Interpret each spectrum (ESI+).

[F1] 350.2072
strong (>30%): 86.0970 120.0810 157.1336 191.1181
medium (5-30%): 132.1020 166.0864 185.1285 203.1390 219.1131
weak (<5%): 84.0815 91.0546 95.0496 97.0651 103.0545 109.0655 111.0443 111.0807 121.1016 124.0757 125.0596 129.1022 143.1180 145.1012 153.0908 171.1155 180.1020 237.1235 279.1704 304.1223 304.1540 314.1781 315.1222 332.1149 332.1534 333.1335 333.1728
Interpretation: Tentatively Ala-Phe-Ile, CCC(C)C(NC(=O)C(Cc1ccccc1)NC(=O)C(C)N)C(=O)O or a related isomer (C18H27N3O4, [M+H]+). Estimated probability 0.52. RT 4.8 min.
Possible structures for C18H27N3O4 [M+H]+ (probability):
- Ala-Phe-Leu, CC(C)CC(NC(=O)C(Cc1ccccc1)NC(=O)C(C)N)C(=O)O (0.16)
- Ala-Phe-Ile, CCC(C)C(NC(=O)C(Cc1ccccc1)NC(=O)C(C)N)C(=O)O (0.12)
- not listed (0.72)
Annotated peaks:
- 86.0970 C5H12N+
- 120.0810 C8H10N+
- 132.1020 C6H14NO2+
- 157.1336 C8H17N2O+
- 166.0864 C9H12NO2+
- 185.1285 C9H17N2O2+
- 191.1181 C11H15N2O+
- 203.1390 C9H19N2O3+
- 219.1131 C12H15N2O2+

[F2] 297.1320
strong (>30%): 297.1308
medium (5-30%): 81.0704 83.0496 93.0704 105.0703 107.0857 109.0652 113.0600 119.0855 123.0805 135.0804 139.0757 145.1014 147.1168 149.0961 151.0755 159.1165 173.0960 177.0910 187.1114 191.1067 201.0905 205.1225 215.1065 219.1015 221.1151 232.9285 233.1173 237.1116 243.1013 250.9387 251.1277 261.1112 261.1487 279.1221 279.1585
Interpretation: Precursor loses H2O to 279.1221, 2 H2O to 261.1112, CH2O2 to 251.1277, CH2O2 + H2O to 233.1173. Low-mass fragments fit 159.1165 C12H15+, 149.0961 C10H13O+, 147.1168 C11H15+, 145.1014 C11H13+, 139.0757 C8H11O2+, 135.0804 C9H11O+, 123.0805 C8H11O+, 119.0855 C9H11+, 113.0600 C6H9O2+, 109.0652 C7H9O+, 107.0857 C8H11+, 105.0703 C8H9+, 93.0704 C7H9+, 83.0496 C5H7O+, 81.0704 C6H9+. No formula scored well. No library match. RT 5.0 min.

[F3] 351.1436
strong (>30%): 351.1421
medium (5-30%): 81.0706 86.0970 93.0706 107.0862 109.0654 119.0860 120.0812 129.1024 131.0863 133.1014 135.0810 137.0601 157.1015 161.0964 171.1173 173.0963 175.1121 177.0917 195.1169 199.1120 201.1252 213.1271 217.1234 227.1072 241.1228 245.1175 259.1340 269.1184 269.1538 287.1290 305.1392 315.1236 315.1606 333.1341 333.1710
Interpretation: Precursor loses H2O to 333.1341, 2 H2O to 315.1236, CH2O2 to 305.1392, CH2O2 + H2O to 287.1290. Low-mass fragments fit 171.1173 C13H15+, 157.1015 C12H13+, 137.0601 C8H9O2+, 135.0810 C9H11O+, 133.1014 C10H13+, 131.0863 C10H11+, 129.1024 C6H13N2O+, 120.0812 C8H10N+, 119.0860 C9H11+, 109.0654 C7H9O+, 107.0862 C8H11+, 93.0706 C7H9+, 86.0970 C5H12N+, 81.0706 C6H9+. Commonly read as 120.0812 (phenylalanine immonium), 86.0970 (leucine or isoleucine immonium), though other structures fit. No formula scored well. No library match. RT 5.1 min.

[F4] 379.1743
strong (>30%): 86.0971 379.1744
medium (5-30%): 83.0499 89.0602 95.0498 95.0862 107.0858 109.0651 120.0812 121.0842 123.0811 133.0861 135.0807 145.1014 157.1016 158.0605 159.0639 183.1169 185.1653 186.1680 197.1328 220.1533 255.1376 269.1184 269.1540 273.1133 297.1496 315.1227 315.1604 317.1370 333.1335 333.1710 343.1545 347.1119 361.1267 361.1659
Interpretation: Precursor loses 2 H2O to 343.1545, C2H6O to 333.1335. Low-mass fragments fit 157.1016 C12H13+, 145.1014 C11H13+, 135.0807 C9H11O+, 133.0861 C6H13O3+, 123.0811 C8H11O+, 120.0812 C8H10N+, 109.0651 C7H9O+, 107.0858 C8H11+, 95.0862 C7H11+, 95.0498 C6H7O+, 89.0602 C4H9O2+, 86.0971 C5H12N+. Commonly read as 133.0861 (polyethylene glycol unit), 120.0812 (phenylalanine immonium), 89.0602 (polyethylene glycol unit), though other structures fit. No formula scored well. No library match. RT 5.2 min.

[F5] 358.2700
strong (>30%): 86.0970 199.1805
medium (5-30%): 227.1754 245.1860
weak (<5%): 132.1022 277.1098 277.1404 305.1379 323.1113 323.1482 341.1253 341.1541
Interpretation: Ion C18H36N3O4+, likely [M+H]+ of C18H35N3O4; structure open. Estimated probability 0.99. RT 5.1 min.
Possible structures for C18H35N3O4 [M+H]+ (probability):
- Leu-leu-leu, CC(C)CC(N)C(=O)NC(CC(C)C)C(=O)NC(CC(C)C)C(=O)O (0.15)
- Ile-Ile-Ile, CCC(C)C(N)C(=O)NC(C(=O)NC(C(=O)O)C(C)CC)C(C)CC (0.04)
- not listed (0.81)
Annotated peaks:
- 86.0970 C5H12N+
- 199.1805 C11H23N2O+
- 227.1754 C12H23N2O2+
- 245.1860 C12H25N2O3+

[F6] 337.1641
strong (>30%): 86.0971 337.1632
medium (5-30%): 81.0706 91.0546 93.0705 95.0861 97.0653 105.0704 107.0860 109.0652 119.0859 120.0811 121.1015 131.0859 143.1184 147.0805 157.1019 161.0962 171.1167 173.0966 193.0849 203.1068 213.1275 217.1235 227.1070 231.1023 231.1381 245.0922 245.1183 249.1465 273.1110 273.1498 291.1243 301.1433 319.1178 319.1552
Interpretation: Precursor loses H2O to 319.1552, 2 H2O to 301.1433, CH2O2 + H2O to 273.1498, C6H12O6 to 157.1019. Low-mass fragments fit 171.1167 C13H15+, 157.1019 C12H13+, 143.1184 C7H15N2O+, 131.0859 C10H11+, 121.1015 C9H13+, 120.0811 C8H10N+, 119.0859 C9H11+, 109.0652 C7H9O+, 107.0860 C8H11+, 105.0704 C8H9+, 97.0653 C6H9O+, 95.0861 C7H11+, 93.0705 C7H9+, 91.0546 C7H7+, 86.0971 C5H12N+, 81.0706 C6H9+. Commonly read as 120.0811 (phenylalanine immonium), 91.0546 (benzyl or tropylium), 86.0971 (leucine or isoleucine immonium), though other structures fit. No formula scored well. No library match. RT 4.9 min.

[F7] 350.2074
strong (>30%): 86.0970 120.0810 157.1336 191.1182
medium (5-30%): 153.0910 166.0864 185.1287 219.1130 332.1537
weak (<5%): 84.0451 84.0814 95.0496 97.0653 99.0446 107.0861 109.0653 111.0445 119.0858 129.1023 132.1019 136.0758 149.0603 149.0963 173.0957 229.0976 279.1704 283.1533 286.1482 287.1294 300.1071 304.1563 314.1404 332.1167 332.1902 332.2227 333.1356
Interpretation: Tentatively Ala-Phe-Ile, CCC(C)C(NC(=O)C(Cc1ccccc1)NC(=O)C(C)N)C(=O)O or a related isomer (C18H27N3O4, [M+H]+). Estimated probability 0.51. RT 4.7 min.
Possible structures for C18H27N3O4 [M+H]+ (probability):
- Ala-Phe-Leu, CC(C)CC(NC(=O)C(Cc1ccccc1)NC(=O)C(C)N)C(=O)O (0.16)
- Ala-Phe-Ile, CCC(C)C(NC(=O)C(Cc1ccccc1)NC(=O)C(C)N)C(=O)O (0.12)
- not listed (0.72)
Annotated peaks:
- 84.0814 C5H10N+
- 86.0970 C5H12N+
- 120.0810 C8H10N+
- 129.1023 C6H13N2O+
- 132.1019 C6H14NO2+
- 153.0910 C9H13O2+
- 157.1336 C8H17N2O+
- 166.0864 C9H12NO2+
- 185.1287 C9H17N2O2+
- 191.1182 C11H15N2O+
- 219.1130 C12H15N2O2+
- 279.1704 C15H23N2O3+

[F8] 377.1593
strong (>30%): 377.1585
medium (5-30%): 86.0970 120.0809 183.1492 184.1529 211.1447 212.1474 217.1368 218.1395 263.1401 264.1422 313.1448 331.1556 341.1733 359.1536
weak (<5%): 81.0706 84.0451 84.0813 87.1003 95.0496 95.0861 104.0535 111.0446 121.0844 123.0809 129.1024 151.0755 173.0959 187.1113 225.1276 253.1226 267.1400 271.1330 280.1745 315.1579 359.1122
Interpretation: Precursor loses CH2O2 to 331.1556, CH2O2 + H2O to 313.1448. Low-mass fragments fit 129.1024 C6H13N2O+, 123.0809 C8H11O+, 120.0809 C8H10N+, 111.0446 C6H7O2+, 95.0861 C7H11+, 95.0496 C6H7O+, 86.0970 C5H12N+, 84.0813 C5H10N+, 84.0451 C4H6NO+, 81.0706 C6H9+. Commonly read as 120.0809 (phenylalanine immonium), 86.0970 (leucine or isoleucine immonium), 84.0813 (lysine or pipecolate immonium), though other structures fit. No formula scored well. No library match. RT 4.9 min.

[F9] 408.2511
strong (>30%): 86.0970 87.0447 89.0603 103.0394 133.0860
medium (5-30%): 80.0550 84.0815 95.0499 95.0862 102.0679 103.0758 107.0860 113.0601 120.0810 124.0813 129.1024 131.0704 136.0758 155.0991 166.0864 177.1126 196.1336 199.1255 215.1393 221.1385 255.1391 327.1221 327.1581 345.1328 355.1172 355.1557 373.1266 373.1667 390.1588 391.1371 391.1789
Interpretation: Low-mass fragments fit 136.0758 C8H10NO+, 133.0860 C6H13O3+, 131.0704 C6H11O3+, 129.1024 C6H13N2O+, 120.0810 C8H10N+, 113.0601 C6H9O2+, 107.0860 C8H11+, 103.0758 C5H11O2+, 103.0394 C4H7O3+, 95.0862 C7H11+, 95.0499 C6H7O+, 89.0603 C4H9O2+, 87.0447 C4H7O2+, 86.0970 C5H12N+, 84.0815 C5H10N+. Commonly read as 133.0860 (polyethylene glycol unit), 120.0810 (phenylalanine immonium), 89.0603 (polyethylene glycol unit), though other structures fit. No formula scored well. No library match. RT 5.1 min.

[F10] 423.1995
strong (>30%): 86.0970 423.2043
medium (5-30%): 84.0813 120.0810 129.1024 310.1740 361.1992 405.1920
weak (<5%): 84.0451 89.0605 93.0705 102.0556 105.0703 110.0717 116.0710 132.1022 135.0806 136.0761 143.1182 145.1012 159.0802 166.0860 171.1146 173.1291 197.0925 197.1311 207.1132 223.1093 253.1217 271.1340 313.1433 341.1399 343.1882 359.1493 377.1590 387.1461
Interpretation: Low-mass fragments fit 173.1291 C8H17N2O2+, 145.1012 C11H13+, 143.1182 C7H15N2O+, 136.0761 C8H10NO+, 132.1022 C6H14NO2+, 129.1024 C6H13N2O+, 120.0810 C8H10N+, 116.0710 C5H10NO2+, 110.0717 C5H8N3+, 105.0703 C8H9+, 93.0705 C7H9+, 86.0970 C5H12N+, 84.0813 C5H10N+, 84.0451 C4H6NO+. Commonly read as 120.0810 (phenylalanine immonium), 86.0970 (leucine or isoleucine immonium), 84.0813 (lysine or pipecolate immonium), though other structures fit. No formula scored well. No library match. RT 4.7 min.

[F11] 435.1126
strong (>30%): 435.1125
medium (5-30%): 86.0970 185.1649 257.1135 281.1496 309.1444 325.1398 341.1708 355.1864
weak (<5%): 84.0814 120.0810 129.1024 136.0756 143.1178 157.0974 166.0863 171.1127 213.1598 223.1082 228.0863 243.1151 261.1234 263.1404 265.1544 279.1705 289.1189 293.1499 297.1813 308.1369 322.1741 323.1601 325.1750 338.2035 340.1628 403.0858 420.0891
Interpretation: Low-mass fragments fit 129.1024 C6H13N2O+, 120.0810 C8H10N+, 86.0970 C5H12N+, 84.0814 C5H10N+. Commonly read as 120.0810 (phenylalanine immonium), 86.0970 (leucine or isoleucine immonium), though other structures fit. No formula scored well. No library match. RT 4.7 min.

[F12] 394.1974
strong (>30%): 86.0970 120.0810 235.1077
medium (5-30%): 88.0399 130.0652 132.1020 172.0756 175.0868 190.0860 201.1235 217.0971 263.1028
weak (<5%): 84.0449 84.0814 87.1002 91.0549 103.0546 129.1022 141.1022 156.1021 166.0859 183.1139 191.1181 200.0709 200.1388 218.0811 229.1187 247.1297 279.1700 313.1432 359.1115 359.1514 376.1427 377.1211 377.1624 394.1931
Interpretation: Ion C19H28N3O6+, likely [M+H]+ of C19H27N3O6; structure open. Class: Polypeptides. Estimated probability 0.98. RT 4.7 min.
Possible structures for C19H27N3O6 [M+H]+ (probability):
- Asp-Phe-Leu, CC(C)CC(NC(=O)C(Cc1ccccc1)NC(=O)C(N)CC(=O)O)C(=O)O (0.30)
- Asp-Phe-Ile, CCC(C)C(NC(=O)C(Cc1ccccc1)NC(=O)C(N)CC(=O)O)C(=O)O (0.18)
- not listed (0.52)
Annotated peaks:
- 84.0814 C5H10N+
- 86.0970 C5H12N+
- 88.0399 C3H6NO2+
- 120.0810 C8H10N+
- 130.0652 C9H8N+
- 132.1020 C6H14NO2+
- 166.0859 C9H12NO2+
- 172.0756 C11H10NO+
- 175.0868 C10H11N2O+
- 190.0860 C11H12NO2+
- 201.1235 C9H17N2O3+
- 217.0971 C12H13N2O2+
- 235.1077 C12H15N2O3+
- 247.1297 C10H19N2O5+
- 263.1028 C13H15N2O4+
- 394.1931 C19H28N3O6+ (precursor)

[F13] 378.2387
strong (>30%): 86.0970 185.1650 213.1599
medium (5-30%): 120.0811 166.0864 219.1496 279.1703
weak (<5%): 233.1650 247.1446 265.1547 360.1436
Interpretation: Tentatively Ile-Val-Phe, CCC(C)C(N)C(=O)NC(C(=O)NC(Cc1ccccc1)C(=O)O)C(C)C or a related isomer (C20H31N3O4, [M+H]+). Class: Polypeptides. Estimated probability 0.52. RT 5.0 min.
Possible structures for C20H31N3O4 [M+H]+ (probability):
- Ile-Val-Phe, CCC(C)C(N)C(=O)NC(C(=O)NC(Cc1ccccc1)C(=O)O)C(C)C (0.13)
- Leu-Val-Phe, CC(C)CC(N)C(=O)NC(C(=O)NC(Cc1ccccc1)C(=O)O)C(C)C (0.10)
- Val-Leu-Phe, CC(C)CC(NC(=O)C(N)C(C)C)C(=O)NC(Cc1ccccc1)C(=O)O (0.07)
- Val-Ile-Phe, CCC(C)C(NC(=O)C(N)C(C)C)C(=O)NC(Cc1ccccc1)C(=O)O (0.06)
- not listed (0.64)
Annotated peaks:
- 86.0970 C5H12N+
- 120.0811 C8H10N+
- 166.0864 C9H12NO2+
- 185.1650 C10H21N2O+
- 213.1599 C11H21N2O2+
- 219.1496 C13H19N2O+
- 265.1547 C14H21N2O3+
- 279.1703 C15H23N2O3+

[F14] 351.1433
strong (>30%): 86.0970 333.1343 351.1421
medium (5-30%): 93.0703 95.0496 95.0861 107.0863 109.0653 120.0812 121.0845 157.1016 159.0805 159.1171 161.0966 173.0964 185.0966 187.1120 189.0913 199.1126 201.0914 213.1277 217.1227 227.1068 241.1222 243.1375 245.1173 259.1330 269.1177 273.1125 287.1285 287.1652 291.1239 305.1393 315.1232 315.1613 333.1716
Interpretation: Precursor loses H2O to 333.1343, 2 H2O to 315.1232, CH2O2 to 305.1393, CH2O2 + H2O to 287.1285. Low-mass fragments fit 159.1171 C12H15+, 157.1016 C12H13+, 120.0812 C8H10N+, 109.0653 C7H9O+, 95.0861 C7H11+, 95.0496 C6H7O+, 93.0703 C7H9+, 86.0970 C5H12N+. Commonly read as 120.0812 (phenylalanine immonium), 86.0970 (leucine or isoleucine immonium), though other structures fit. No formula scored well. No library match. RT 4.9 min.

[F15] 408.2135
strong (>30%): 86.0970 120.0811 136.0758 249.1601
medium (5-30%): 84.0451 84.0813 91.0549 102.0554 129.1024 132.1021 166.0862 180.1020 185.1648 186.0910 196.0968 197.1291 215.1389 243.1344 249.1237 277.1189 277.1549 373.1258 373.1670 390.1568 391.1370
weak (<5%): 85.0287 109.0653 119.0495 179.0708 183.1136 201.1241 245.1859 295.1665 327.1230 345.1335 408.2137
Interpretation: Ion C20H30N3O6+, likely [M+H]+ of C20H29N3O6; structure open. Class: Polypeptides. Estimated probability 0.98. RT 4.9 min.
Possible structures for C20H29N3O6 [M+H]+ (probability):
- Glu-Leu-Phe, CC(C)CC(NC(=O)C(N)CCC(=O)O)C(=O)NC(Cc1ccccc1)C(=O)O (0.08)
- Glu-Ile-Phe, CCC(C)C(NC(=O)C(N)CCC(=O)O)C(=O)NC(Cc1ccccc1)C(=O)O (0.03)
- not listed (0.89)
Annotated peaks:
- 84.0451 C4H6NO+
- 84.0813 C5H10N+
- 86.0970 C5H12N+
- 91.0549 C7H7+
- 102.0554 C4H8NO2+
- 120.0811 C8H10N+
- 129.1024 C6H13N2O+
- 132.1021 C6H14NO2+
- 136.0758 C8H10NO+
- 166.0862 C9H12NO2+
- 179.0708 C10H11O3+
- 180.1020 C10H14NO2+
- 183.1136 C9H15N2O2+
- 185.1648 C10H21N2O+
- 186.0910 C12H12NO+
- 196.0968 C10H14NO3+
- 197.1291 C10H17N2O2+
- 201.1241 C9H17N2O3+
- 215.1389 C10H19N2O3+
- 243.1344 C11H19N2O4+
- 245.1859 C12H25N2O3+
- 249.1237 C13H17N2O3+
- 249.1601 C14H21N2O2+
- 277.1189 C14H17N2O4+
- 277.1549 C15H21N2O3+
- 408.2137 C20H30N3O6+ (precursor)

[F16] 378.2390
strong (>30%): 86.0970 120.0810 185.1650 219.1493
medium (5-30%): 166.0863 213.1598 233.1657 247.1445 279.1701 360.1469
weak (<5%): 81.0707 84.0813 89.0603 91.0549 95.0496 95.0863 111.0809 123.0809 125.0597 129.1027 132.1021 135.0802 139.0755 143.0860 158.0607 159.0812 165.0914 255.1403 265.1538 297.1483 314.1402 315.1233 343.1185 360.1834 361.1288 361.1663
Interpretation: Tentatively Val-Leu-Phe, CC(C)CC(NC(=O)C(N)C(C)C)C(=O)NC(Cc1ccccc1)C(=O)O or a related isomer (C20H31N3O4, [M+H]+). Class: Polypeptides. Estimated probability 0.51. RT 5.1 min.
Annotated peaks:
- 84.0813 C5H10N+
- 86.0970 C5H12N+
- 120.0810 C8H10N+
- 166.0863 C9H12NO2+
- 185.1650 C10H21N2O+
- 213.1598 C11H21N2O2+
- 219.1493 C13H19N2O+
- 233.1657 C14H21N2O+
- 247.1445 C14H19N2O2+
- 279.1701 C15H23N2O3+

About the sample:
Source given for the study: environmental samples
MS platform: Q Exactive
Preparation in this study: Seawater organic matter extracted (PPL solid phase extraction); LC-MS/MS on Q Exactive, positive mode, DDA versus IODA acquisition.
Study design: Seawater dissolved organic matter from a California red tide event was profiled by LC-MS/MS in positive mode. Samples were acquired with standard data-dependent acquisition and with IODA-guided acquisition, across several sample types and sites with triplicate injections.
Material: seawater dissolved organic matter
Method: IODA acquisition, positive mode
Data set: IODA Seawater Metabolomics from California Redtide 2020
